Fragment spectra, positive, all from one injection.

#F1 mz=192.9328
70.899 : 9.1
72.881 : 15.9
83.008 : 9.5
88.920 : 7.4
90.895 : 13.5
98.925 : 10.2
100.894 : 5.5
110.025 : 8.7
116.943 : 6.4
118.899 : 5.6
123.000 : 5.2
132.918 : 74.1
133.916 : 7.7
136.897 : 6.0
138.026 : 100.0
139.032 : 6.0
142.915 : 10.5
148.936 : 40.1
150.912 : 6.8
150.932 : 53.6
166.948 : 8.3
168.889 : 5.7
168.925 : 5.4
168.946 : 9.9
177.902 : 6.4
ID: Likely inorganic or metal-containing ion. (p = 0.80). tR 0.2 min.

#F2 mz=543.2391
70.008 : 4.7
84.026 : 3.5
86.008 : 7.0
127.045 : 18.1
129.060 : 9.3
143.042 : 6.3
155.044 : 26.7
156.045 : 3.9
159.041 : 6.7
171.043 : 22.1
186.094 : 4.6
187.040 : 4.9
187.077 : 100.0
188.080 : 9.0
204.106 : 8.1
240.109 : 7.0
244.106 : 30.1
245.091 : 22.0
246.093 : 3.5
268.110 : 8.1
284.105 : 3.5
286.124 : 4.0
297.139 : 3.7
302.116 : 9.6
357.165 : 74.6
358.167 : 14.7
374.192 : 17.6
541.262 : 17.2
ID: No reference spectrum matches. Candidate ion formulas, none certain: C29H34F3N4OS+ 0.11. tR 0.4 min.

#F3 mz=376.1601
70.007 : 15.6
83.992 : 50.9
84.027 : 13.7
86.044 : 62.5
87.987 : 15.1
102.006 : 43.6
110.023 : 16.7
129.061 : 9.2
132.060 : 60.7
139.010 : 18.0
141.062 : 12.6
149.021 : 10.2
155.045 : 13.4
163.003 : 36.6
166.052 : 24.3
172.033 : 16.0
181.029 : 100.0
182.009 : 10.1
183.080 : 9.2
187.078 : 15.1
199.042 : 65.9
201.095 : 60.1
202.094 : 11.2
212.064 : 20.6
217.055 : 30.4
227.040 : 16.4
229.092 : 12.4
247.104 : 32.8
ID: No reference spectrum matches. No confident formula. tR 0.9 min.

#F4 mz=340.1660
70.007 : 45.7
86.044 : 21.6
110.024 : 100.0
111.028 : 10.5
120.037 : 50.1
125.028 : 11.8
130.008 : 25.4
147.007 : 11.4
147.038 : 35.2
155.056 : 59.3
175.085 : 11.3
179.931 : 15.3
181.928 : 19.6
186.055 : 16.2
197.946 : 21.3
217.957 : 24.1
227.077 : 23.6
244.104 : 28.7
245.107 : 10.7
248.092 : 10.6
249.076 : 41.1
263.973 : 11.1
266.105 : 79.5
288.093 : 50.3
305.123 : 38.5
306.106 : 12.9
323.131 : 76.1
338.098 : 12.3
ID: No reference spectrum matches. No confident formula. tR 1.6 min.

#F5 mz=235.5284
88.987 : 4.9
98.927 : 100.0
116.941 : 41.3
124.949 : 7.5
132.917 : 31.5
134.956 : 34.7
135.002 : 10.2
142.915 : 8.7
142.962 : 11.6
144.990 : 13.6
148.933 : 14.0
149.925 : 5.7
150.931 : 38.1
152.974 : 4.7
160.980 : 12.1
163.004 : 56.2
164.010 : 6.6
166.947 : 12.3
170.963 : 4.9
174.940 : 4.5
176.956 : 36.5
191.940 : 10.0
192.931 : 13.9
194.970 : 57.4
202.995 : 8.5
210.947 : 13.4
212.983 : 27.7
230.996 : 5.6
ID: Likely inorganic or metal-containing ion. (p = 0.65). tR 2.1 min.

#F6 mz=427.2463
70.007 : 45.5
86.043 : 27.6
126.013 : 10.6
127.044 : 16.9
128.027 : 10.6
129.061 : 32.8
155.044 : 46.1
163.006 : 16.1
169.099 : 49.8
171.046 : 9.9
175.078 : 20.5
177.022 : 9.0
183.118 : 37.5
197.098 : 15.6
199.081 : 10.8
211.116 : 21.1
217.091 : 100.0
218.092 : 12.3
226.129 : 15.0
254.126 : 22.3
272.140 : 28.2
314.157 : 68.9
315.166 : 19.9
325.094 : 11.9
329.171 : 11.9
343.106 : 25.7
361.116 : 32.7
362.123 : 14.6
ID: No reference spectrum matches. No confident formula. tR 2.2 min.

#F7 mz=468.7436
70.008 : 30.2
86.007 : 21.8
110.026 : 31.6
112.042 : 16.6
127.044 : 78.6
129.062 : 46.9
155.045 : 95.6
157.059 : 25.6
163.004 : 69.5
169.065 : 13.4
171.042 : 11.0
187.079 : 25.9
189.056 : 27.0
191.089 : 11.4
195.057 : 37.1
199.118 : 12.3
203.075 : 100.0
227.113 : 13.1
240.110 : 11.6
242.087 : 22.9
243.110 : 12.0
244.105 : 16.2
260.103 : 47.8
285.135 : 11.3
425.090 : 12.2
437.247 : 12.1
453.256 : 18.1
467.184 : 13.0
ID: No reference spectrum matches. No confident formula. tR 2.3 min.

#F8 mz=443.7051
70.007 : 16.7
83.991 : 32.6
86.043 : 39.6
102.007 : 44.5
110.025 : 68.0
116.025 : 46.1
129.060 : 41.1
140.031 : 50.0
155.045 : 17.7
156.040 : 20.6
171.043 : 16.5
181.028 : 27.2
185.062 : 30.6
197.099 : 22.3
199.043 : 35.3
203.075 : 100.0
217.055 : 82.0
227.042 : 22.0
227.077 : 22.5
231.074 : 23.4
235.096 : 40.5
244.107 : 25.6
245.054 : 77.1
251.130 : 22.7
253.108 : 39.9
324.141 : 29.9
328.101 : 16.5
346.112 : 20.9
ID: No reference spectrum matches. No confident formula. tR 2.6 min.

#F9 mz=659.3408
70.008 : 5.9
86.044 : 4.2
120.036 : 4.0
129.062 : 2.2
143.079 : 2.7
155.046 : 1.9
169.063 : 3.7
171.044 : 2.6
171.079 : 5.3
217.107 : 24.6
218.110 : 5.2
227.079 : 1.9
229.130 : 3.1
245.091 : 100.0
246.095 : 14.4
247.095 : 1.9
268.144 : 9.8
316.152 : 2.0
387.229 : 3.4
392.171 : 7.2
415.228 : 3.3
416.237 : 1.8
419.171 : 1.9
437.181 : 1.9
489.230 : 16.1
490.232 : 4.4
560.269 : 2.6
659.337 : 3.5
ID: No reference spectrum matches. Candidate ion formulas, none certain: C39H46F3N4S+ 0.11. tR 2.9 min.

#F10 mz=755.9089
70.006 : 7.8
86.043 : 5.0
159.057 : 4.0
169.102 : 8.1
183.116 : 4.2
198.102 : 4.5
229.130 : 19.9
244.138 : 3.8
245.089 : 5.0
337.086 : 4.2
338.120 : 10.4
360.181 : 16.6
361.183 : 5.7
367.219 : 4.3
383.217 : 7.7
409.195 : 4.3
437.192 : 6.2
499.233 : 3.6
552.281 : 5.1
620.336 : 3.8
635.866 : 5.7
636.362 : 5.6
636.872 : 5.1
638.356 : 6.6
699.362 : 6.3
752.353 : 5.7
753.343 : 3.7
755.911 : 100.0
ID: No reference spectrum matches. No confident formula. tR 3.6 min.

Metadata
Source: Bacteroides thetaiotaomicron
Mass spectrometer: impact HD
This injection: time: 48 h; treatment: coffee extract; strain: VPI-5482; medium: diluted BHI; setting: anaerobic; extract: 50% methanol-water
Data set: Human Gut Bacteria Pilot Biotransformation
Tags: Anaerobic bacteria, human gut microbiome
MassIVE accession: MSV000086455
